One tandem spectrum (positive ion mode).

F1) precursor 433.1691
62.0609,16
70.0660,21
72.0817,20
85.0288,11 [C4H5O2+]
86.0972,16
105.0707,11 [C8H9+]
107.0497,40 [C7H7O+]
135.9516,9
135.9622,8
169.1340,8
173.0925,18
179.1432,10 [C12H19O+]
233.1327,15
363.0906,238 [C12H20NaO11+ (loss of C5H10)]
364.0944,65
365.1046,70
433.1693,999 [C17H30NaO11+ precursor]
Likely formula C17H30O11 ([M+Na]+, ion C17H30NaO11+). This ion alone may not settle the call. Estimated probability 0.80. RT = 2.2 min

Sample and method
Sample origin: Cyrtopodium glutiniferum
MS platform: Q Exactive Plus
Preparation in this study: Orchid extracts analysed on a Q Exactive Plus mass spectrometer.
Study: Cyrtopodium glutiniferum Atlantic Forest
